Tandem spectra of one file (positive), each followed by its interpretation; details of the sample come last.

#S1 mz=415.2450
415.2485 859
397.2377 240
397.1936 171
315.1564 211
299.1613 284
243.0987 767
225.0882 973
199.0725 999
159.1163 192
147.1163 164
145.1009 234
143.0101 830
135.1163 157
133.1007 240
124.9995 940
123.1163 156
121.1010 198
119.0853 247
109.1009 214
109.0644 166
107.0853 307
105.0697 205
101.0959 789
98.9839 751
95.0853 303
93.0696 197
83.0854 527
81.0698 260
Candidate ion formulas, none certain: C18H40O8P+ (96% of fragment height); C23H36NaO5+ (96% of fragment height). If right, neutral C18H39O8P, [M+H]+. Assuming C18H40O8P+: peaks explained: 315.1564 C12H28O7P+, 299.1613 C12H28O6P+, 243.0987 C8H20O6P+, 225.0882 C8H18O5P+, 199.0725 C6H16O5P+, 147.1163 C11H15+, 143.0101 C2H8O5P+, 135.1163 C10H15+, 124.9995 C2H6O4P+, 123.1163 C9H15+, 119.0853 C9H11+, 109.1009 C8H13+, 109.0644 C7H9O+, 107.0853 C8H11+, 105.0697 C8H9+, 101.0959 C6H13O+, 98.9839 H4O4P+, 95.0853 C7H11+, 93.0696 C7H9+, 83.0854 C6H11+, 81.0698 C6H9+. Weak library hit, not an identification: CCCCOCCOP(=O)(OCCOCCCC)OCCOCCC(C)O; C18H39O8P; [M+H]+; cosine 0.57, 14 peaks. Eluted at 8.8 min.

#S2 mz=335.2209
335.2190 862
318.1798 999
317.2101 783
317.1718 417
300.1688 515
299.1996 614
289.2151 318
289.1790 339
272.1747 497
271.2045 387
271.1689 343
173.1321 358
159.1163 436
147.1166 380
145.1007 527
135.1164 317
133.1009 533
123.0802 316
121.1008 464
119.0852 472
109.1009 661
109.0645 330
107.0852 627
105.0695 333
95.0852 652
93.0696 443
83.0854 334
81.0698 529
Ion formula C20H31O4+; adduct and structure open. Eluted at 8.8 min.
Assigned peaks: 335.2190: C20H31O4+ (precursor); 317.2101: C20H29O3+ (H2O lost); 299.1996: C20H27O2+ (2 H2O lost); 289.2151: C19H29O2+ (CH2O2 lost); 289.1790: C18H25O3+ (C2H6O lost); 271.2045: C19H27O+ (CH2O2 + H2O lost); 271.1689: C18H23O2+ (C2H8O2 lost); 173.1321: C13H17+; 147.1166: C11H15+; 135.1164: C10H15+; 123.0802: C8H11O+; 119.0852: C9H11+; 109.1009: C8H13+; 109.0645: C7H9O+; 107.0852: C8H11+; 105.0695: C8H9+; 95.0852: C7H11+; 93.0696: C7H9+; 83.0854: C6H11+; 81.0698: C6H9+

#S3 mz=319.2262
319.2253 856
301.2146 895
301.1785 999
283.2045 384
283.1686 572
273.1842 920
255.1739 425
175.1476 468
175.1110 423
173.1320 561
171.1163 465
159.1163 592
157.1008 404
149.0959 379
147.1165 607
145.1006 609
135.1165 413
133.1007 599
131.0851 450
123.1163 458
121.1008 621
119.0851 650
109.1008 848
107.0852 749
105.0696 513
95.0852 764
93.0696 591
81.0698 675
Ion C20H31O3+, likely [M+H]+ of C20H30O3; structure open. Eluted at 8.9 min.
Assigned peaks: 319.2253: C20H31O3+ (precursor); 301.2146: C20H29O2+ (H2O lost); 283.2045: C20H27O+ (2 H2O lost); 273.1842: C18H25O2+ (C2H6O lost); 255.1739: C18H23O+ (C2H8O2 lost); 175.1476: C13H19+; 175.1110: C12H15O+; 173.1320: C13H17+; 171.1163: C13H15+; 157.1008: C12H13+; 149.0959: C10H13O+; 147.1165: C11H15+; 135.1165: C10H15+; 131.0851: C10H11+; 123.1163: C9H15+; 119.0851: C9H11+; 109.1008: C8H13+; 107.0852: C8H11+; 105.0696: C8H9+; 95.0852: C7H11+; 93.0696: C7H9+; 81.0698: C6H9+

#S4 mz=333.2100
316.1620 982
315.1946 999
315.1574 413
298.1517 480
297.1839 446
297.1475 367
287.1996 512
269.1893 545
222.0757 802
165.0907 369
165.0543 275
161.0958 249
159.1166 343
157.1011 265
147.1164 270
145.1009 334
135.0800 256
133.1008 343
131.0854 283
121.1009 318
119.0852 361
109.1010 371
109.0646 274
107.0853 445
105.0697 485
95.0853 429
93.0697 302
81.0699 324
Small ions: 157.1011 C12H13+, 147.1164 C11H15+, 131.0854 C10H11+, 119.0852 C9H11+, 109.1010 C8H13+, 109.0646 C7H9O+, 107.0853 C8H11+, 105.0697 C8H9+, 95.0853 C7H11+, 93.0697 C7H9+, 81.0699 C6H9+. Eluted at 8.9 min.

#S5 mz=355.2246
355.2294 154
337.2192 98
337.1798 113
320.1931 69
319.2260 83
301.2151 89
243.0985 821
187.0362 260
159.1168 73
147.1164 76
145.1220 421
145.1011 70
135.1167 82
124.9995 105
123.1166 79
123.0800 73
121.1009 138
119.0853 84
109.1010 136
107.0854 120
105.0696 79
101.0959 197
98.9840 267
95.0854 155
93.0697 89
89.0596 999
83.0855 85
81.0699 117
Ion C16H36O6P+, likely [M+H]+ of C16H35O6P; structure open. Eluted at 8.9 min.
Assigned peaks: 243.0985: C8H20O6P+; 187.0362: C4H12O6P+; 147.1164: C11H15+; 145.1220: C8H17O2+; 135.1167: C10H15+; 124.9995: C2H6O4P+; 123.1166: C9H15+; 123.0800: C8H11O+; 119.0853: C9H11+; 109.1010: C8H13+; 107.0854: C8H11+; 105.0696: C8H9+; 101.0959: C6H13O+; 98.9840: H4O4P+; 95.0854: C7H11+; 93.0697: C7H9+; 89.0596: C4H9O2+; 83.0855: C6H11+; 81.0699: C6H9+
Chance of each structure for C16H35O6P [M+H]+: 0.10 2-(2-butoxyethoxy)ethyl octyl hydrogen phosphate, CCCCCCCCOP(=O)(O)OCCOCCOCCCC; 0.90 not listed

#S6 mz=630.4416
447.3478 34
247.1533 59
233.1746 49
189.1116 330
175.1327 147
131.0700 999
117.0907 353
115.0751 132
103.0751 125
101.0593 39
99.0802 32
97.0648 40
Ion C30H64NO12+, likely [M+NH4]+ of C30H60O12; structure open. A better scan would help confirm this. Eluted at 9.0 min.
Assigned peaks: 247.1533: C12H23O5+; 233.1746: C12H25O4+; 189.1116: C9H17O4+; 175.1327: C9H19O3+; 131.0700: C6H11O3+; 117.0907: C6H13O2+; 115.0751: C6H11O2+; 103.0751: C5H11O2+; 97.0648: C6H9O+
Chance of each structure for C30H60O12 [M+NH4]+: 0.07 CC(O)COC(C)COC(C)COC(C)COC(C)COC(C)COC(C)COC(C)COC(C)COC(C)C(=O)O (in silico); 0.04 CC(O)COC(C)COC(C)COC(C)COC(C)COC(C)COC(C)COC(C)COC(C)COCCC(=O)O; 0.89 not listed

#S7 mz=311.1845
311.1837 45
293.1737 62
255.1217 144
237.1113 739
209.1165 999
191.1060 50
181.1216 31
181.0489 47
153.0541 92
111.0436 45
Ion C17H27O5+, likely [M+H]+ of C17H26O5; structure open. Eluted at 9.2 min.
Assigned peaks: 311.1837: C17H27O5+ (precursor); 293.1737: C17H25O4+ (H2O lost); 255.1217: C13H19O5+ (C4H8 lost); 237.1113: C13H17O4+ (C4H10O lost); 209.1165: C12H17O3+; 191.1060: C12H15O2+; 181.0489: C9H9O4+; 153.0541: C8H9O3+; 111.0436: C6H7O2+

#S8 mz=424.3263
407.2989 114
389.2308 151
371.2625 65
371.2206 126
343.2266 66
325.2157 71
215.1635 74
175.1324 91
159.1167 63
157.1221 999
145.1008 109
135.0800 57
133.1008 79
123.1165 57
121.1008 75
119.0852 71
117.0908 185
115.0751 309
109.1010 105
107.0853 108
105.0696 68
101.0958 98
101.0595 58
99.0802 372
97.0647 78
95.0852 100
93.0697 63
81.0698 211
[M+NH4]+ of C21H42O7; a weak lead is C=CCOCC(C)OCC(C)OCC(C)OCC(C)OCC(C)OCC(C)O or something close to it. Likely class: Organooxygen compounds. Eluted at 9.2 min.
Assigned peaks: 407.2989: C21H43O7+ (NH3 lost); 215.1635: C12H23O3+; 175.1324: C9H19O3+; 157.1221: C9H17O2+; 135.0800: C9H11O+; 123.1165: C9H15+; 119.0852: C9H11+; 117.0908: C6H13O2+; 115.0751: C6H11O2+; 109.1010: C8H13+; 107.0853: C8H11+; 105.0696: C8H9+; 101.0958: C6H13O+; 101.0595: C5H9O2+; 99.0802: C6H11O+; 97.0647: C6H9O+; 95.0852: C7H11+; 93.0697: C7H9+; 81.0698: C6H9+
Chance of each structure for C21H42O7 [M+NH4]+: 0.41 C=CCOCC(C)OCC(C)OCC(C)OCC(C)OCC(C)OCC(C)O; 0.59 not listed

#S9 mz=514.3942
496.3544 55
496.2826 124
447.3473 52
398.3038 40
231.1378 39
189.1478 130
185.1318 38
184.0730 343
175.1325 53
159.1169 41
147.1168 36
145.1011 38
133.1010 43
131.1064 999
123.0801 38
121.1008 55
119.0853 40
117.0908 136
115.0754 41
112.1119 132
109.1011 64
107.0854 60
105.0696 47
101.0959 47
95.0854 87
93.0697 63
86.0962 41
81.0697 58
Small ions: 131.1064 C7H15O2+, 117.0908 C6H13O2+, 112.1119 C7H14N+, 109.1011 C8H13+, 107.0854 C8H11+, 95.0854 C7H11+, 93.0697 C7H9+, 81.0697 C6H9+. Eluted at 9.3 min.

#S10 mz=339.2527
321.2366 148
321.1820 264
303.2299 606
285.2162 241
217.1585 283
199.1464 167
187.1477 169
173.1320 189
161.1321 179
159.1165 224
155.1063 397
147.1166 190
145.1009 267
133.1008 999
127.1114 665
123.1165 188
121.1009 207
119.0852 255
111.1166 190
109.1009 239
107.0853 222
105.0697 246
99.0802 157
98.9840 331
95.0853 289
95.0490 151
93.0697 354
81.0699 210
Ion C20H35O4+, likely [M+H]+ of C20H34O4; structure open. Eluted at 9.3 min.
Assigned peaks: 173.1320: C13H17+; 161.1321: C12H17+; 155.1063: C9H15O2+; 147.1166: C11H15+; 127.1114: C8H15O+; 123.1165: C9H15+; 119.0852: C9H11+; 111.1166: C8H15+; 109.1009: C8H13+; 107.0853: C8H11+; 105.0697: C8H9+; 99.0802: C6H11O+; 95.0853: C7H11+; 95.0490: C6H7O+; 93.0697: C7H9+; 81.0699: C6H9+

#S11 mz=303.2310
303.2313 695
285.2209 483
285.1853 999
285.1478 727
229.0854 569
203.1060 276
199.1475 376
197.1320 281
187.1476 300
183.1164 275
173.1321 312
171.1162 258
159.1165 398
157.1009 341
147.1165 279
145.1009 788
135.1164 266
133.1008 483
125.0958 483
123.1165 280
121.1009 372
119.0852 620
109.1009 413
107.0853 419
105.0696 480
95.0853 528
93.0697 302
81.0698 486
Ion formula C20H31O2+; adduct and structure open. Eluted at 9.3 min.
Assigned peaks: 303.2313: C20H31O2+ (precursor); 285.2209: C20H29O+ (H2O lost); 203.1060: C13H15O2+; 199.1475: C15H19+; 187.1476: C14H19+; 173.1321: C13H17+; 171.1162: C13H15+; 157.1009: C12H13+; 147.1165: C11H15+; 135.1164: C10H15+; 125.0958: C8H13O+; 123.1165: C9H15+; 119.0852: C9H11+; 109.1009: C8H13+; 107.0853: C8H11+; 105.0696: C8H9+; 95.0853: C7H11+; 93.0697: C7H9+; 81.0698: C6H9+

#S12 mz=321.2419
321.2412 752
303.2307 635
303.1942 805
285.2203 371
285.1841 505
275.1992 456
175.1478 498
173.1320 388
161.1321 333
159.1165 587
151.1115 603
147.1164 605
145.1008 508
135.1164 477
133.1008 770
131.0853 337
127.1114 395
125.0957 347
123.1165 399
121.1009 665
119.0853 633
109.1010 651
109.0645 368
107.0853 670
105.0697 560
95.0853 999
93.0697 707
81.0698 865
Ion C20H33O3+, likely [M+H]+ of C20H32O3; structure open. Eluted at 9.3 min.
Assigned peaks: 321.2412: C20H33O3+ (precursor); 303.2307: C20H31O2+ (H2O lost); 285.2203: C20H29O+ (2 H2O lost); 275.1992: C18H27O2+ (C2H6O lost); 175.1478: C13H19+; 173.1320: C13H17+; 161.1321: C12H17+; 151.1115: C10H15O+; 147.1164: C11H15+; 135.1164: C10H15+; 131.0853: C10H11+; 127.1114: C8H15O+; 125.0957: C8H13O+; 123.1165: C9H15+; 119.0853: C9H11+; 109.1010: C8H13+; 109.0645: C7H9O+; 107.0853: C8H11+; 105.0697: C8H9+; 95.0853: C7H11+; 93.0697: C7H9+; 81.0698: C6H9+
Chance of each structure for C20H32O3 [M+H]+: 0.06 Isocupressic acid, C=C1CCC2C(C)(C(=O)O)CCCC2(C)C1CCC(C)=CCO; 0.06 6-Oxocativic acid, CC1=CC(=O)C2C(C)(C)CCCC2(C)C1CCC(C)CC(=O)O; 0.04 CC1(O)CC23CCC4C(C)(C(=O)O)CCCC4(C)C2CCC1C3; 0.84 not listed

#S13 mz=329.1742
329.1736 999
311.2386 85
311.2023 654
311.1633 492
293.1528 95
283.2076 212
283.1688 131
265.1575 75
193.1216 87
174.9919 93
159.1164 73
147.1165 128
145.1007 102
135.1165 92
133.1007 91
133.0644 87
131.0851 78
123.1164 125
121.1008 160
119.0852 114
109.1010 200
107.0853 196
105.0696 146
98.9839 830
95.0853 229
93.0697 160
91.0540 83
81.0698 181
Ion formula C20H25O4+; adduct and structure open. May be an in-source fragment. Eluted at 9.4 min.
Assigned peaks: 329.1736: C20H25O4+ (precursor); 311.1633: C20H23O3+ (H2O lost); 293.1528: C20H21O2+ (2 H2O lost); 283.1688: C19H23O2+ (CH2O2 lost); 265.1575: C19H21O+ (CH2O2 + H2O lost); 193.1216: C12H17O2+; 147.1165: C11H15+; 135.1165: C10H15+; 133.0644: C9H9O+; 131.0851: C10H11+; 123.1164: C9H15+; 119.0852: C9H11+; 109.1010: C8H13+; 107.0853: C8H11+; 105.0696: C8H9+; 95.0853: C7H11+; 93.0697: C7H9+; 91.0540: C7H7+; 81.0698: C6H9+

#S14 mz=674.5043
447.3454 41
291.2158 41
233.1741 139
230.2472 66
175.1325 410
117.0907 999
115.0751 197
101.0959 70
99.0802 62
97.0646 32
[M+NH4]+ of C33H68O12, probably PPG (11), CC(O)COC(C)COC(C)COC(C)COC(C)COC(C)COC(C)COC(C)COC(C)COC(C)COC(C)CO. Likely class: Organooxygen compounds. Eluted at 9.4 min.
Assigned peaks: 291.2158: C15H31O5+; 233.1741: C12H25O4+; 230.2472: C14H32NO+; 175.1325: C9H19O3+; 117.0907: C6H13O2+; 115.0751: C6H11O2+; 101.0959: C6H13O+; 99.0802: C6H11O+
Chance of each structure for C33H68O12 [M+NH4]+: 0.71 PPG (11), CC(O)COC(C)COC(C)COC(C)COC(C)COC(C)COC(C)COC(C)COC(C)COC(C)COC(C)CO; 0.29 not listed

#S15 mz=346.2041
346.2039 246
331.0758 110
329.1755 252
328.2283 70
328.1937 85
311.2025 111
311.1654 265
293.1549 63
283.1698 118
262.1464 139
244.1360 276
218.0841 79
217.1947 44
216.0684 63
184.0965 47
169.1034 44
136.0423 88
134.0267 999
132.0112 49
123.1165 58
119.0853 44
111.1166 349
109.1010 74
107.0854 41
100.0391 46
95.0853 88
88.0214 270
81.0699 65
Ion C17H32NO4S+, likely [M+H]+ of C17H31NO4S; structure open. Eluted at 9.4 min.
Assigned peaks: 346.2039: C17H32NO4S+ (precursor); 328.1937: C17H30NO3S+ (H2O lost); 262.1464: C12H24NO3S+ (C5H8O lost); 244.1360: C12H22NO2S+; 218.0841: C9H16NO3S+; 217.1947: C16H25+; 216.0684: C9H14NO3S+; 184.0965: C9H14NO3+; 169.1034: C10H17S+; 136.0423: C4H10NO2S+; 134.0267: C4H8NO2S+; 132.0112: C4H6NO2S+; 123.1165: C9H15+; 119.0853: C9H11+; 111.1166: C8H15+; 109.1010: C8H13+; 107.0854: C8H11+; 100.0391: C4H6NO2+; 95.0853: C7H11+; 88.0214: C3H6NS+; 81.0699: C6H9+

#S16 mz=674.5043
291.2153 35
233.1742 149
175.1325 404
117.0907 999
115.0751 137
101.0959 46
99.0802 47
[M+NH4]+ of C33H68O12, probably PPG (11), CC(O)COC(C)COC(C)COC(C)COC(C)COC(C)COC(C)COC(C)COC(C)COC(C)COC(C)CO. Eluted at 9.5 min.
Assigned peaks: 233.1742: C12H25O4+; 175.1325: C9H19O3+; 117.0907: C6H13O2+; 115.0751: C6H11O2+; 101.0959: C6H13O+; 99.0802: C6H11O+
Chance of each structure for C33H68O12 [M+NH4]+: 0.71 PPG (11), CC(O)COC(C)COC(C)COC(C)COC(C)COC(C)COC(C)COC(C)COC(C)COC(C)COC(C)CO; 0.29 not listed

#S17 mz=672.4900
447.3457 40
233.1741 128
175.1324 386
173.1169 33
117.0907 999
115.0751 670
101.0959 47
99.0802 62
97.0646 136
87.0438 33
Ion C33H70NO12+, likely [M+NH4]+ of C33H66O12; structure open. Eluted at 9.7 min.
Assigned peaks: 233.1741: C12H25O4+; 175.1324: C9H19O3+; 117.0907: C6H13O2+; 115.0751: C6H11O2+; 101.0959: C6H13O+; 99.0802: C6H11O+; 97.0646: C6H9O+
Chance of each structure for C33H66O12 [M+NH4]+: 0.13 CC(O)COC(C)COC(C)COC(C)COC(C)COC(C)COC(C)COC(C)COC(C)COC(C)COCC1CO1 (in silico); 0.87 not listed

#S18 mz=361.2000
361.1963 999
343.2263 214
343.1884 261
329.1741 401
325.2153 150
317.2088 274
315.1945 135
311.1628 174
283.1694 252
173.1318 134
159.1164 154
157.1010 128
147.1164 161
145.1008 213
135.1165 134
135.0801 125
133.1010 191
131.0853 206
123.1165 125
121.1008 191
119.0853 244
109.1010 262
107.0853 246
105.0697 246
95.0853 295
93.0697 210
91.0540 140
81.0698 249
Precursor loses H2O to 343.1884, CH4O to 329.1741, CH2O2 to 315.1945. Small ions: 173.1318 C13H17+, 157.1010 C12H13+, 147.1164 C11H15+, 135.1165 C10H15+, 135.0801 C9H11O+, 131.0853 C10H11+, 123.1165 C9H15+, 119.0853 C9H11+, 109.1010 C8H13+, 107.0853 C8H11+, 105.0697 C8H9+, 95.0853 C7H11+, 93.0697 C7H9+, 91.0540 C7H7+, 81.0698 C6H9+. Often a marker: 91.0540 (benzyl or tropylium); isomers are possible. Eluted at 9.8 min.

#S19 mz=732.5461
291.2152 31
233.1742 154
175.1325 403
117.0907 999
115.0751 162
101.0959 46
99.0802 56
[M+NH4]+ of C36H74O13, probably PPG (12), CC(O)COC(C)COC(C)COC(C)COC(C)COC(C)COC(C)COC(C)COC(C)COC(C)COC(C)COC(C)CO. Eluted at 9.8 min.
Assigned peaks: 233.1742: C12H25O4+; 175.1325: C9H19O3+; 117.0907: C6H13O2+; 115.0751: C6H11O2+; 101.0959: C6H13O+; 99.0802: C6H11O+
Chance of each structure for C36H74O13 [M+NH4]+: 0.89 PPG (12), CC(O)COC(C)COC(C)COC(C)COC(C)COC(C)COC(C)COC(C)COC(C)COC(C)COC(C)COC(C)CO; 0.11 not listed
